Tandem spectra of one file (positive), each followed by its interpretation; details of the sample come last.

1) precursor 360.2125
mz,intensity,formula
84.0457,295,
84.0826,92,
86.0976,999,
102.0559,592,C4H8NO2+
110.0721,133,C5H8N3+
116.0711,115,C5H10NO2+
118.0871,163,C5H12NO2+
120.0807,277,C8H10N+
129.0656,125,C5H9N2O2+
129.1010,166,
132.1024,529,C6H14NO2+
136.0747,74,
143.1183,453,C7H15N2O+
156.0766,80,C6H10N3O2+
156.1019,90,C8H14NO2+
169.1322,146,
172.1177,101,
183.1128,383,C9H15N2O2+ (C7H15NO4 lost)
189.1238,116,C8H17N2O3+ (C8H13NO3 lost)
197.1283,938,C10H17N2O2+ (C6H13NO4 lost)
198.1298,121,
201.1235,718,C9H17N2O3+ (C7H13NO3 lost)
215.1371,305,
217.1380,242,
225.1232,131,C11H17N2O3+ (C5H13NO3 lost)
229.1171,563,
243.1339,659,C11H19N2O4+ (C5H11NO2 lost)
244.1369,127,
Call: Ion formula C16H30N3O6+; adduct and structure open. Retention time: 3.8 min.

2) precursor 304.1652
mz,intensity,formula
86.0970,69,C5H12N+
107.0504,42,
116.0688,40,
120.0819,55,C8H10N+ (C8H12N2O3 lost)
121.0851,31,
129.1043,39,
130.0663,67,C9H8N+ (C7H14N2O3 lost)
132.0814,218,C9H10N+ (C7H12N2O3 lost)
142.0652,47,C10H8N+ (C6H14N2O3 lost)
144.0823,194,
145.0852,34,
146.0600,461,C9H8NO+ (C7H14N2O2 lost)
147.0657,31,
156.0755,28,
159.0912,503,C10H11N2+ (C6H11NO3 lost)
160.0944,94,
170.0591,127,
188.0700,999,C11H10NO2+ (C5H12N2O lost)
189.0735,125,
205.0979,135,C11H13N2O2+ (C5H9NO lost)
Call: Tentatively Val-trp, CC(C)C(N)C(=O)NC(Cc1c[nH]c2ccccc12)C(=O)O or a related isomer (C16H21N3O3, [M+H]+). Retention time: 3.8 min.
Structure candidates for C16H21N3O3 [M+H]+, most likely first: Val-trp, CC(C)C(N)C(=O)NC(Cc1c[nH]c2ccccc12)C(=O)O 0.62; 2-(2-aminopentanoylamino)-3-(1H-indol-3-yl)propanoic acid, CCCC(N)C(=O)NC(Cc1c[nH]c2ccccc12)C(=O)O 0.07; tryptophylvaline, CC(C)C(NC(=O)C(N)Cc1c[nH]c2ccccc12)C(=O)O 0.04; something else 0.27

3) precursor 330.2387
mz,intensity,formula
84.0834,53,
86.0974,418,C5H12N+
87.0993,31,
91.0550,117,C7H7+
97.0661,32,
107.0525,29,
110.0701,35,
118.0666,39,
118.0871,29,
119.0498,153,C8H7O+
120.0814,143,C8H10N+
128.1062,35,
129.1018,96,C6H13N2O+
136.0759,859,C8H10NO+ (C8H22N2O3 lost)
137.0791,77,
143.1189,29,
167.0865,35,
171.1483,61,
173.1292,185,C8H17N2O2+ (C8H15NO2 lost)
185.1656,198,C10H21N2O+ (C6H11NO3 lost)
195.0810,136,
217.1502,85,
223.0752,999,
224.0775,114,
225.0914,44,
227.0696,77,
251.0709,57,
269.0804,211,
Call: Ion C16H32N3O4+, likely [M+H]+ of C16H31N3O4; structure open. A better scan would help confirm this. Retention time: 3.8 min.

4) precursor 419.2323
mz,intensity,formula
84.0823,54,
86.0980,263,
104.0542,92,
110.0715,74,C5H8N3+
118.0888,75,
120.0819,148,C8H10N+
127.0874,999,C6H11N2O+
129.1021,210,C6H13N2O+
136.0764,105,C8H10NO+
143.1177,139,C7H15N2O+
155.0793,50,
157.1340,56,C8H17N2O+
158.0988,140,
159.0914,55,C10H11N2+
171.1492,70,C9H19N2O+
173.1278,107,C8H17N2O2+
175.0901,797,C7H15N2OS+
176.0936,71,
183.1130,101,C9H15N2O2+
185.1642,64,
187.1458,117,
197.1293,50,C10H17N2O2+
201.1227,94,
203.0853,404,
203.1228,217,
205.0795,64,C11H13N2S+
217.1547,201,C10H21N2O3+
231.1127,73,
Call: Ion C18H35N4O5S+, likely [M+H]+ of C18H34N4O5S; structure open. Retention time: 3.9 min.
Structure candidates for C18H34N4O5S [M+H]+, most likely first: CSCCC(NC(=O)C(C)N)C(=O)NC(C(=O)NC(C(=O)O)C(C)C)C(C)C (in silico) 0.14; something else 0.86

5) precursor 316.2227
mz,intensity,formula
84.0827,55,
86.0974,999,C5H12N+
87.1009,65,
107.0503,47,C7H7O+
110.0731,48,
120.0832,87,
129.1037,68,
132.1013,198,C6H14NO2+ (C9H16N2O2 lost)
136.0769,46,C8H10NO+ (C7H20N2O3 lost)
157.1339,747,C8H17N2O+ (C7H13NO3 lost)
158.1461,42,
183.1111,61,
185.1319,43,C14H17+ (CH13N3O4 lost)
201.1218,44,
203.1396,59,C9H19N2O3+ (C6H11NO lost)
Call: Ion C15H30N3O4+, likely [M+H]+ of C15H29N3O4; structure open. A better scan would help confirm this. Retention time: 4.0 min.
Structure candidates for C15H29N3O4 [M+H]+, most likely first: Leu-Ala-Leu, CC(C)CC(N)C(=O)NC(C)C(=O)NC(CC(C)C)C(=O)O 0.12; something else 0.88

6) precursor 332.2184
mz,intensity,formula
84.0439,45,C4H6NO+
84.0828,66,
86.0974,637,C5H12N+
87.0563,50,C3H7N2O+
109.0649,46,C7H9O+
110.0699,70,
120.0824,101,
128.1066,211,C7H14NO+
132.1027,109,C6H14NO2+
146.0625,64,
156.0762,58,C6H10N3O2+ (C9H20O3 lost)
159.0918,73,C10H11N2+ (C5H19NO5 lost)
173.1287,999,C8H17N2O2+ (C7H13NO3 lost)
174.1339,53,
177.0997,128,
188.0700,72,
197.1315,46,
201.1229,67,C9H17N2O3+ (C6H13NO2 lost)
219.1303,50,
Call: Ion C15H30N3O5+, likely [M+H]+ of C15H29N3O5; structure open. A better scan would help confirm this. Retention time: 4.0 min.
Structure candidates for C15H29N3O5 [M+H]+, most likely first: Ile-Ser-Ile, CCC(C)C(N)C(=O)NC(CO)C(=O)NC(C(=O)O)C(C)CC 0.10; Leu-Ser-Leu, CC(C)CC(N)C(=O)NC(CO)C(=O)NC(CC(C)C)C(=O)O 0.05; Ile-Ser-Leu, CCC(C)C(N)C(=O)NC(CO)C(=O)NC(CC(C)C)C(=O)O 0.04; Leu-Ser-Ile, CCC(C)C(NC(=O)C(CO)NC(=O)C(N)CC(C)C)C(=O)O 0.04; something else 0.77

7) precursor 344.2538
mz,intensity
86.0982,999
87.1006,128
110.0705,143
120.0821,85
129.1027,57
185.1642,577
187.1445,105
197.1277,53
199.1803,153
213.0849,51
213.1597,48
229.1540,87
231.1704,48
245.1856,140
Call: Ion formula C17H34N3O4+; adduct and structure open. A better scan would help confirm this. Some main peaks are unassigned, so the spectrum may be mixed. Retention time: 4.0 min.

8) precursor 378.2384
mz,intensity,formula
81.0714,45,
84.0821,45,
86.0979,792,
87.1007,44,
98.0987,64,
104.0531,129,
110.0700,141,
120.0811,999,C8H10N+
121.0855,44,
129.0995,81,
132.0507,53,
136.0761,54,C8H10NO+
141.1033,54,C7H13N2O+
159.0883,56,
162.1039,68,
166.0860,132,C9H12NO2+
167.0835,55,
169.1340,67,C9H17N2O+
172.1162,346,
173.1281,102,C8H17N2O2+
185.1656,401,C10H21N2O+ (C10H11NO3 lost)
188.0732,62,
201.1264,45,
213.1631,43,
217.1378,262,
231.0520,54,
233.1625,145,
235.1212,81,
Call: Tentatively Val-Ile-Phe, CCC(C)C(NC(=O)C(N)C(C)C)C(=O)NC(Cc1ccccc1)C(=O)O or a related isomer (C20H31N3O4, [M+H]+). A better scan would help confirm this. Retention time: 4.2 min.
Structure candidates for C20H31N3O4 [M+H]+, most likely first: Val-Leu-Phe, CC(C)CC(NC(=O)C(N)C(C)C)C(=O)NC(Cc1ccccc1)C(=O)O 0.17; Val-Ile-Phe, CCC(C)C(NC(=O)C(N)C(C)C)C(=O)NC(Cc1ccccc1)C(=O)O 0.07; something else 0.76

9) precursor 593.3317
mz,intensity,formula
343.1651,608,C19H23N2O4+
344.1724,999,C19H24N2O4+•
345.1763,236,
346.1791,31,
468.2489,266,C26H34N3O5+ (C7H11NO lost)
469.2554,198,
470.2605,72,
591.3167,37,
593.3331,404,C33H45N4O6+ precursor
Call: Ion C33H45N4O6+, likely [M+H]+ of C33H44N4O6; structure open. Retention time: 4.6 min.
Structure candidates for C33H44N4O6 [M+H]+, most likely first: CCC1=C(C)C(=O)NC1CC1=NC(=Cc2[nH]c(CC3NC(=O)C(CC)C3C)c(C)c2CCC(=O)O)C(CCC(=O)O)=C1C (in silico) 0.12; CCC=C(C)C(Cc1[nH]c(C=C2N=C(CC3NC(=O)C(C)=C3CC)C(C)=C2CCC(=O)O)c(CCC(=O)O)c1C)NC=O 0.04; something else 0.84

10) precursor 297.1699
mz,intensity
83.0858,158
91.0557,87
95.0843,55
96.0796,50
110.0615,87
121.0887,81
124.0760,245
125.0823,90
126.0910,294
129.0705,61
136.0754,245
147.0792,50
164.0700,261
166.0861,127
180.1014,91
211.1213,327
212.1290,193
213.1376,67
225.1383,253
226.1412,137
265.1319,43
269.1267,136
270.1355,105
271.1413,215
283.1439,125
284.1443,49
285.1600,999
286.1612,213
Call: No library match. Formula: undetermined. Fragments with one fitting formula: 124.0760 C7H10NO+, 83.0858 C6H11+. Retention time: 4.6 min.

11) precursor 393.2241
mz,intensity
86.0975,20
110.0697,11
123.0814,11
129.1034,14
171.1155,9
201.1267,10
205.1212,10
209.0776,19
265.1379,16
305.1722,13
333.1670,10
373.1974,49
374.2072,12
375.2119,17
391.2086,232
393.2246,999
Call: Tentative composition C20H34NaO6+. Retention time: 4.7 min.

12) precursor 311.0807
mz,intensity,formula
92.0505,155,C6H6N+ (piece *c1ccc(N)cc1)
108.0450,404,C6H6NO+
109.0478,26,
127.0502,42,C5H7N2O2+ (C7H8N2O2S lost)
141.0533,50,
154.0612,112,C6H8N3O2+ (piece *Nc1cc(OC)nc(OC)n1)
155.0685,66,
156.0113,362,C6H6NO2S+ (piece *S(=O)(=O)c1ccc(N)cc1)
156.0768,999,C6H10N3O2+ (piece *Nc1cc(OC)nc(OC)n1)
157.0481,22,
157.0794,71,
173.0583,97,
218.0221,85,
230.0795,39,
245.1030,109,C12H13N4O2+ (H2O2S lost)
311.0798,150,C12H15N4O4S+ precursor
Call: [M+H]+ of C12H14N4O4S, probably Sulfadimethoxine, COc1cc(NS(=O)(=O)c2ccc(N)cc2)nc(OC)n1. Retention time: 4.8 min.
Structure candidates for C12H14N4O4S [M+H]+, most likely first: Sulfadimethoxine, COc1cc(NS(=O)(=O)c2ccc(N)cc2)nc(OC)n1 0.79; sulphamoprine, COc1cc(OC)nc(NS(=O)(=O)c2ccc(N)cc2)n1 0.09; Sulfadoxine, COc1ncnc(NS(=O)(=O)c2ccc(N)cc2)c1OC 0.05; something else 0.07

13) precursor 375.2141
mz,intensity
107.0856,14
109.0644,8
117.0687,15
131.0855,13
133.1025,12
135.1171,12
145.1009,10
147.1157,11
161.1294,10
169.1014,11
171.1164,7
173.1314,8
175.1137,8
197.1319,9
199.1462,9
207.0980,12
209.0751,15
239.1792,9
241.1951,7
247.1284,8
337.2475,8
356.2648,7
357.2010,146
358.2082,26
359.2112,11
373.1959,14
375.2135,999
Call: Ion C20H32NaO5+, likely [M+Na]+ of C20H32O5; structure open. Retention time: 5.1 min.

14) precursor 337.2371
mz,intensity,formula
91.0551,310,C7H7+
93.0709,365,C7H9+
105.0705,532,C8H9+
107.0860,198,C8H11+
117.0709,419,C9H9+
119.0859,424,C9H11+
121.1021,268,C9H13+
129.0711,340,C10H9+
131.0858,457,C10H11+
133.1019,453,C10H13+
139.1111,230,C9H15O+ (C11H18O3 lost)
143.0860,493,C11H11+ (C9H22O4 lost)
145.1009,409,C11H13+ (C9H20O4 lost)
149.0952,212,
151.0763,498,C9H11O2+ (C11H22O2 lost)
155.0864,282,C12H11+ (C8H22O4 lost)
157.1007,452,C12H13+ (C8H20O4 lost)
159.1172,319,C12H15+ (C8H18O4 lost)
163.1133,316,
169.1011,366,C13H13+ (C7H20O4 lost)
171.1165,367,C13H15+ (C7H18O4 lost)
183.1163,208,C14H15+ (C6H18O4 lost)
185.1315,286,
245.1525,320,
263.1631,999,
264.1682,193,
319.2277,305,C20H31O3+ (H2O lost)
337.2377,243,C20H33O4+ precursor
Call: Ion C20H33O4+, likely [M+H]+ of C20H32O4; structure open. Retention time: 5.1 min.
Structure candidates for C20H32O4 [M+H]+, most likely first: PGB1, CCCCCC(O)C=CC1=C(CCCCCCC(=O)O)C(=O)CC1 0.20; something else 0.80

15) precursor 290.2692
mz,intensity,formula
88.0768,185,C4H10NO+
118.0866,106,C5H12NO2+ (C11H24O lost)
122.0810,52,C4H12NO3+ (C12H24 lost)
143.0851,47,
242.2491,999,C15H32NO+ (CH4O2 lost)
243.2495,159,
272.2578,79,
290.2703,550,C16H36NO3+ precursor
Call: Tentative composition C16H36NO3+. Retention time: 5.4 min.
Structure candidates for C16H36NO3 [M]+, most likely first: dodecyl-hydroxy-bis(2-hydroxyethyl)azanium, CCCCCCCCCCCC[N+](O)(CCO)CCO 0.43; something else 0.57

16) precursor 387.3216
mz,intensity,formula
97.0762,50,C5H9N2+
97.1010,31,
107.0870,24,
113.0730,61,
114.0561,24,
115.0871,999,C5H11N2O+
116.0712,313,C5H10NO2+
117.0738,31,
121.1033,27,
133.0963,111,
135.1174,21,
141.0663,58,C6H9N2O2+
149.1334,24,
158.0811,78,C7H12NO3+
306.2766,21,
309.2873,21,
333.2901,64,C21H37N2O+ (3 H2O lost)
351.3018,40,
352.2865,105,C21H38NO3+ (H2O + NH3 lost)
353.2865,22,
369.3088,47,
370.2972,95,C21H40NO4+ (NH3 lost)
387.3228,26,C21H43N2O4+ precursor
Call: Tentatively 3-hydroxyhexadecanoyl ornithine, CCCCCCCCCCCCCC(O)CC(=O)NC(CCCN)C(=O)O or a related isomer (C21H42N2O4, [M+H]+). Retention time: 5.7 min.
Structure candidates for C21H42N2O4 [M+H]+, most likely first: 3-hydroxyhexadecanoyl ornithine, CCCCCCCCCCCCCC(O)CC(=O)NC(CCCN)C(=O)O 0.60; something else 0.40

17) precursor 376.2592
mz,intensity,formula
125.0705,20,C6H9N2O+
126.0555,28,C6H8NO2+
191.1168,11,
208.1461,50,C13H20O2+•
209.1285,182,C11H17N2O2+ (C10H17NO lost)
210.1301,20,
218.1291,85,C12H16N3O+ (C9H18O2 lost)
219.1295,19,
275.1760,109,C16H23N2O2+ (piece *c1cc(NC(=O)C(C)(C)C)cc(NC(=O)C(C)(C)C)c1)
276.1764,25,
292.2019,252,C16H26N3O2+ (piece *Nc1cc(NC(=O)C(C)(C)C)cc(NC(=O)C(C)(C)C)c1)
293.1876,146,C16H25N2O3+ (C5H9N lost)
294.1919,26,
302.1867,313,C17H24N3O2+ (C4H10O lost)
303.1893,59,
343.2257,13,
358.2514,27,
359.2458,7,
376.2594,999,C21H34N3O3+ precursor
Call: [M+H]+ of C21H33N3O3, probably CC(C)(C)C(=O)Nc1cc(NC(=O)C(C)(C)C)cc(NC(=O)C(C)(C)C)c1. Retention time: 6.0 min.
Structure candidates for C21H33N3O3 [M+H]+, most likely first: CC(C)(C)C(=O)Nc1cc(NC(=O)C(C)(C)C)cc(NC(=O)C(C)(C)C)c1 0.70; something else 0.30

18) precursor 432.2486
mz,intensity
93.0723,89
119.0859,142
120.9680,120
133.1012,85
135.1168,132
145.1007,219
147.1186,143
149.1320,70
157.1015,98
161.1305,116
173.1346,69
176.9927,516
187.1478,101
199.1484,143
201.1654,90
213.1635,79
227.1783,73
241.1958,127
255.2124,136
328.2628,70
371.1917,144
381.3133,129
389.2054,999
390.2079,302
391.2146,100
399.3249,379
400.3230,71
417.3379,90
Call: Ion formula C19H40NNaO6P+; adduct and structure open. Retention time: 6.1 min.

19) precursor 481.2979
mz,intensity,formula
95.0862,70,C7H11+
109.1014,102,C8H13+
119.0850,69,C9H11+
121.1008,125,C9H13+
133.1024,122,C10H13+
135.1163,94,C10H15+
145.1030,75,
147.1179,182,C11H15+
149.1320,125,C11H17+
159.1167,69,C12H15+
161.1326,131,C12H17+
163.1480,90,C12H19+
175.1470,76,
184.0725,286,C9H12O4+•
187.1478,83,C14H19+
189.1652,173,
201.1629,190,
203.1776,183,
215.1795,255,C16H23+
229.1918,123,
243.2094,158,
257.2254,99,
305.2458,59,
319.2657,65,
383.3346,82,
401.3409,999,C27H45O2+ (SO3 lost)
402.3435,282,
479.2751,73,
Call: Ion C27H45O5S+, likely [M+H-2H2O]+ of C27H48O7S; structure open. Likely class: Steroids and steroid derivatives. Retention time: 6.1 min.

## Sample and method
Organism or sample type: Kyphosus hawaiiensis
Mass spectrometer: maXis
Preparation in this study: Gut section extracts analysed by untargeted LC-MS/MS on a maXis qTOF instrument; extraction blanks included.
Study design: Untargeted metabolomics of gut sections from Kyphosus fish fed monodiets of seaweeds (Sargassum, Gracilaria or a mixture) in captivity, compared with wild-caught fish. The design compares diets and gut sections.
Setting: wild-caught
Material: hindgut
Treatment: wild diet
Project: Kyphosid gut samples from Kona monodiet trials Feb 2020
